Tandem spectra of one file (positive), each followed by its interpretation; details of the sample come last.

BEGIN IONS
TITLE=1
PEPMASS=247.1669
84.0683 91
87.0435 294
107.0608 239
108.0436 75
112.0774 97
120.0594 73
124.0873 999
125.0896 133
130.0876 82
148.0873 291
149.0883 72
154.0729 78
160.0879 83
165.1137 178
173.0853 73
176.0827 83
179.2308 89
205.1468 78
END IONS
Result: Tentative composition C12H19N6+. The call may need more than this one scan. It comes off at 7.7 min.
Assigned peaks: 107.0608 C6H7N2+; 124.0873 C6H10N3+; 148.0873 C8H10N3+; 160.0879 C9H10N3+; 165.1137 C8H13N4+; 205.1468 C11H17N4+

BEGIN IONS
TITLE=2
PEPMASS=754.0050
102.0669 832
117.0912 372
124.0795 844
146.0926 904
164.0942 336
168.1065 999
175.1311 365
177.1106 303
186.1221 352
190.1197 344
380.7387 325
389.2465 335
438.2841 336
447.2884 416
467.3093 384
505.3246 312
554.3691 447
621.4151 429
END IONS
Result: Unknown. It comes off at 9.5 min.

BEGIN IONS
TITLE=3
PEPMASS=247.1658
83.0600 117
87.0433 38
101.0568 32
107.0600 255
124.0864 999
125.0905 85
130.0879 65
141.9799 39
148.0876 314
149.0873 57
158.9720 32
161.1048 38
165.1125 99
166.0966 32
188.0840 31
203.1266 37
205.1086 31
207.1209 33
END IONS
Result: Tentative composition C12H19N6+. It comes off at 8.8 min.
Assigned peaks: 83.0600 C4H7N2+; 107.0600 C6H7N2+; 124.0864 C6H10N3+; 148.0876 C8H10N3+; 165.1125 C8H13N4+

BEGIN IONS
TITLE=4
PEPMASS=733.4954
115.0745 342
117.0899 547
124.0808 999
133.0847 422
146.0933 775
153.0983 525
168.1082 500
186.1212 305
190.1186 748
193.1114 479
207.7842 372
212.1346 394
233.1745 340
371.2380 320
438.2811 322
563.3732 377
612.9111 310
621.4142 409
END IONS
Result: No annotation. It comes off at 9.7 min.

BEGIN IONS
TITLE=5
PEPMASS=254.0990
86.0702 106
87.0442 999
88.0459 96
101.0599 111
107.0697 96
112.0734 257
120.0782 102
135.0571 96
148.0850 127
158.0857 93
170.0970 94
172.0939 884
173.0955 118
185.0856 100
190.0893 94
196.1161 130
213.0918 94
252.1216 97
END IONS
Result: Low-mass fragments fit 170.0970 C12H12N+, 107.0697 C4H11O3+, 87.0442 C4H7O2+, 86.0702 C3H8N3+. It comes off at 9.3 min.

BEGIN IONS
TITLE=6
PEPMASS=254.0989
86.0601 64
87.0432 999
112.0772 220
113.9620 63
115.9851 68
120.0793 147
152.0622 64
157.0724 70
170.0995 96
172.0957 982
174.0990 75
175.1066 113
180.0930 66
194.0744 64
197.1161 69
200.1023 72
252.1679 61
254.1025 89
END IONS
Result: Low-mass fragments fit 87.0432 C4H7O2+, 86.0601 C4H8NO+. It comes off at 9.8 min.

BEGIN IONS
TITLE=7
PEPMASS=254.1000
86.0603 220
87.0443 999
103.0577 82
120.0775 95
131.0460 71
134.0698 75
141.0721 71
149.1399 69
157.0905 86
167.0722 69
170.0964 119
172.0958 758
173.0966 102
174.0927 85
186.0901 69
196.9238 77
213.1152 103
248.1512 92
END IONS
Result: Tentative composition C12H16NO5+. This scan alone may not settle the call. It comes off at 8.7 min.
Assigned peaks: 86.0603 C4H8NO+; 87.0443 C4H7O2+; 172.0958 C8H14NO3+; 174.0927 C11H12NO+

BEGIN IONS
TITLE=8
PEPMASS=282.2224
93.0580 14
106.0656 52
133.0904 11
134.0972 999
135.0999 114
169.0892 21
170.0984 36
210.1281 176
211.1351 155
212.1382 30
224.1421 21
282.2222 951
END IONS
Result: Tentatively N-phenyl-4-(2,4,4-trimethylpentan-2-yl)aniline, CC(C)(C)CC(C)(C)c1ccc(Nc2ccccc2)cc1 (C20H27N, [M+H]+). Class: Benzene and substituted derivatives. It comes off at 8.5 min.
Chance of each structure for C20H27N [M+H]+: 0.58 N-phenyl-4-(2,4,4-trimethylpentan-2-yl)aniline, CC(C)(C)CC(C)(C)c1ccc(Nc2ccccc2)cc1; 0.10 DBDPA, CC(C)(C)c1ccc(Nc2ccc(C(C)(C)C)cc2)cc1; 0.06 4-(2-methylheptan-2-yl)-N-phenylaniline, CCCCCC(C)(C)c1ccc(Nc2ccccc2)cc1; 0.26 other
Assigned peaks: 106.0656 C7H8N+; 134.0972 C9H12N+; 210.1281 C15H16N+; 282.2222 C20H28N+ precursor

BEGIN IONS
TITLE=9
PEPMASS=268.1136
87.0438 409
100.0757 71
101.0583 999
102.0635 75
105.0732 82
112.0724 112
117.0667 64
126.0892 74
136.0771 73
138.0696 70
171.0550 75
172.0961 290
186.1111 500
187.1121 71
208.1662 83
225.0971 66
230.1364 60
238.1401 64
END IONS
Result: Low-mass fragments fit 136.0771 C8H10NO+, 87.0438 C4H7O2+. It comes off at 9.7 min.

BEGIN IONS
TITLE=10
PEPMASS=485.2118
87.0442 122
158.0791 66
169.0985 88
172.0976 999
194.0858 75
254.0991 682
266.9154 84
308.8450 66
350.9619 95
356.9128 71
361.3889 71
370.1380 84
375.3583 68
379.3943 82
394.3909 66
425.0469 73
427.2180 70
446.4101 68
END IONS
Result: Tentative composition C20H34N2NaO10+. This scan alone may not settle the call. It comes off at 2.8 min.
Assigned peaks: 87.0442 C4H7O2+; 158.0791 C5H13NNaO3+; 172.0976 C8H14NO3+; 254.0991 C10H17NNaO5+

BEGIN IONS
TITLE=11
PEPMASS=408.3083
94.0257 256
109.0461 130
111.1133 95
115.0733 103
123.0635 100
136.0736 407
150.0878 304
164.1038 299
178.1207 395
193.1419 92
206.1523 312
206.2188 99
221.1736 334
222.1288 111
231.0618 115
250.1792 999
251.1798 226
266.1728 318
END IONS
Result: Tentative composition C24H42NO4+. This scan alone may not settle the call. It comes off at 8.6 min.
Assigned peaks: 221.1736 C11H25O4+; 222.1288 C16H16N+; 250.1792 C15H24NO2+

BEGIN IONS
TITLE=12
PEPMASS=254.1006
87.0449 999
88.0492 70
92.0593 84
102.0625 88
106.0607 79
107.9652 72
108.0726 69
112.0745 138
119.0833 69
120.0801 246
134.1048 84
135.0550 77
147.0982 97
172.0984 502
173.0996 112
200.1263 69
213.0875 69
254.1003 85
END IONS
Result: Tentative composition C12H16NO5+. This scan alone may not settle the call. It comes off at 8.6 min.
Assigned peaks: 87.0449 C4H7O2+; 120.0801 C8H10N+; 172.0984 C8H14NO3+; 254.1003 C12H16NO5+ precursor

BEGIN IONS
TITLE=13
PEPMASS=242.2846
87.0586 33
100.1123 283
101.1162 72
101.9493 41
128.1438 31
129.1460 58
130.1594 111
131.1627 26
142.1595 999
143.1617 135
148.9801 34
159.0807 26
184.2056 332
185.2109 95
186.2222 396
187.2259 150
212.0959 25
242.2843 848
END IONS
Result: Tentatively Tetrabutylammonium, CCCC[N+](CCCC)(CCCC)CCCC (C16H36N, [M]+). Class: Organonitrogen compounds. It comes off at 4.8 min.
Chance of each structure for C16H36N [M]+: 0.59 Tetrabutylammonium, CCCC[N+](CCCC)(CCCC)CCCC; 0.41 other
Assigned peaks: 100.1123 C6H14N+; 130.1594 C8H20N+; 142.1595 C9H20N+; 184.2056 C12H26N+; 186.2222 C12H28N+; 242.2843 C16H36N+ precursor

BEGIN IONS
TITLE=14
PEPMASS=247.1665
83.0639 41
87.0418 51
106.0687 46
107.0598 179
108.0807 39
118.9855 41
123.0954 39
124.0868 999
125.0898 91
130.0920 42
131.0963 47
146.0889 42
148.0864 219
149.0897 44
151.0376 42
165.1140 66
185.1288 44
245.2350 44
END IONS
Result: Tentative composition C12H19N6+. The call may need more than this one scan. It comes off at 8.3 min.
Assigned peaks: 107.0598 C6H7N2+; 124.0868 C6H10N3+; 148.0864 C8H10N3+; 165.1140 C8H13N4+

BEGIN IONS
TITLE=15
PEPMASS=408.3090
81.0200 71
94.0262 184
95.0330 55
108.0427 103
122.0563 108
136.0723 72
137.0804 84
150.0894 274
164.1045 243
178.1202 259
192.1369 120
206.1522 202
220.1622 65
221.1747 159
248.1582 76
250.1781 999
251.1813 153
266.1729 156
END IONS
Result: Tentative composition C24H42NO4+. This scan alone may not settle the call. It comes off at 8.6 min.
Assigned peaks: 95.0330 C2H7O4+; 137.0804 C5H13O4+; 221.1747 C11H25O4+

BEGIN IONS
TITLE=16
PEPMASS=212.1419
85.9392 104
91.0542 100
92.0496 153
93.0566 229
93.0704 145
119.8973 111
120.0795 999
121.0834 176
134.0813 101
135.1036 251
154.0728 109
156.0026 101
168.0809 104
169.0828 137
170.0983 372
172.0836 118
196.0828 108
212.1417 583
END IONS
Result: Low-mass fragments fit 93.0704 C7H9+, 92.0496 C6H6N+, 91.0542 C7H7+. It comes off at 9.3 min.

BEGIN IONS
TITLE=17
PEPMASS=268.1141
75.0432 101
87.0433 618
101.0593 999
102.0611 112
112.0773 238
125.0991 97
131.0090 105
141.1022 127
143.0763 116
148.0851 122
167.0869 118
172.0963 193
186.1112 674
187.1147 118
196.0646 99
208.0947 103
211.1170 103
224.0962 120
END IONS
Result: Neutral losses: C2H4O2 to 208.0947. Low-mass fragments fit 87.0433 C4H7O2+, 75.0432 C3H7O2+. It comes off at 9.2 min.

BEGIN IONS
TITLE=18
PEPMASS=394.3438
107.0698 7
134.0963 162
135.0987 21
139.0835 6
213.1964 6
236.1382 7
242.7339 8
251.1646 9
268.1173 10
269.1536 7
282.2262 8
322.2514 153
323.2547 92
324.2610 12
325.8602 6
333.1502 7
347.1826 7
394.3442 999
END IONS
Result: [M+H]+ of C28H43N; a weak lead is DODPA, CC(C)(C)CC(C)(C)c1ccc(Nc2ccc(C(C)(C)CC(C)(C)C)cc2)cc1 or something close to it. This scan alone may not settle the call. It comes off at 10.1 min.
Chance of each structure for C28H43N [M+H]+: 0.20 DODPA, CC(C)(C)CC(C)(C)c1ccc(Nc2ccc(C(C)(C)CC(C)(C)C)cc2)cc1; 0.80 other
Assigned peaks: 134.0963 C9H12N+; 322.2514 C23H32N+; 394.3442 C28H44N+ precursor

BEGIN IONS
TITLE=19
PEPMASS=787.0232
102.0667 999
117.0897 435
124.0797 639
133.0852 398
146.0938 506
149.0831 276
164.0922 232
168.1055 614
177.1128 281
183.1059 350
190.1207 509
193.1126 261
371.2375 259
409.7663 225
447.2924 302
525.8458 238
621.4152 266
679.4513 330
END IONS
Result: Not annotated. It comes off at 9.2 min.

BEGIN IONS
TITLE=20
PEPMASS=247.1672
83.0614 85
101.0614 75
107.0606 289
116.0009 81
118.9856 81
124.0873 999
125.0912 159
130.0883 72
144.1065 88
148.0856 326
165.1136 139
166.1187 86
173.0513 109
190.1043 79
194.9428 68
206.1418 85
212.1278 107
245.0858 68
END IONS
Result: Tentative composition C12H19N6+. The call may need more than this one scan. It comes off at 7.2 min.
Assigned peaks: 83.0614 C4H7N2+; 107.0606 C6H7N2+; 124.0873 C6H10N3+; 165.1136 C8H13N4+; 206.1418 C10H16N5+

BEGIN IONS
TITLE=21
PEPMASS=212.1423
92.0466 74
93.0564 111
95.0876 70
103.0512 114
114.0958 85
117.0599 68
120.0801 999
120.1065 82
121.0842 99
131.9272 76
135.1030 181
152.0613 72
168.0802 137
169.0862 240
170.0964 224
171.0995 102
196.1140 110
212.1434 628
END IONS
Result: Likely formula C15H17N ([M+H]+, ion C15H18N+). It comes off at 9.8 min.
Chance of each structure for C15H17N [M+H]+: 0.22 N-phenyl-4-propan-2-ylaniline, CC(C)c1ccc(Nc2ccccc2)cc1; 0.09 N-phenyl-3-propan-2-ylaniline, CC(C)c1cccc(Nc2ccccc2)c1; 0.69 other
Assigned peaks: 120.0801 C8H10N+; 168.0802 C12H10N+; 170.0964 C12H12N+; 196.1140 C14H14N+; 212.1434 C15H18N+ precursor

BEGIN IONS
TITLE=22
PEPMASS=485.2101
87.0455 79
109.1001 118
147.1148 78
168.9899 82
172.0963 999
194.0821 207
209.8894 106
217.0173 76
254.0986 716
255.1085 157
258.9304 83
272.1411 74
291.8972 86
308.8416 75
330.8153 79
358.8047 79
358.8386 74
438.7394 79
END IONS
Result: Tentative composition C20H34N2NaO10+. This scan alone may not settle the call. It comes off at 2.8 min.
Assigned peaks: 87.0455 C4H7O2+; 172.0963 C8H14NO3+; 194.0821 C10H12NO3+; 255.1085 C9H19O8+

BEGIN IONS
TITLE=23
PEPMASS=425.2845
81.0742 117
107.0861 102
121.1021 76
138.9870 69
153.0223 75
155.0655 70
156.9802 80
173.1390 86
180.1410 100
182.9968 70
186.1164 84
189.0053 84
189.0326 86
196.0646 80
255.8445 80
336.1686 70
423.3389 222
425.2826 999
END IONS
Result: Low-mass fragments fit 173.1390 C7H17N4O+, 121.1021 C9H13+, 107.0861 C8H11+. It comes off at 9.2 min.

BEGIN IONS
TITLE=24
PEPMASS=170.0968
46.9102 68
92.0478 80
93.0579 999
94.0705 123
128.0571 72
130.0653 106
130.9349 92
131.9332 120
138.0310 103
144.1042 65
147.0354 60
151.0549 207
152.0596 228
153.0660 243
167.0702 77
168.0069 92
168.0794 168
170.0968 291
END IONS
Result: Composition C12H12N+; not identified further. This scan alone may not settle the call. It comes off at 6.1 min.

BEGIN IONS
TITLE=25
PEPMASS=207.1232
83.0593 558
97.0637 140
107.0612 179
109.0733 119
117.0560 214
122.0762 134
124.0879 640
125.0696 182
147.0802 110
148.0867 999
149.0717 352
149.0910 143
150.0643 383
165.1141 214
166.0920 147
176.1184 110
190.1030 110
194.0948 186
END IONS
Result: Tentative composition C10H15N4O+. The call may need more than this one scan. It comes off at 9.2 min.
Assigned peaks: 83.0593 C4H7N2+; 107.0612 C6H7N2+; 124.0879 C6H10N3+; 148.0867 C8H10N3+; 149.0717 C8H9N2O+; 165.1141 C8H13N4+

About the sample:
Acquired on: maXis
Run type: blank
Method: C18 column, positive mode, maXis
Project: 2015 10 05 BacilliInteractions
Accession: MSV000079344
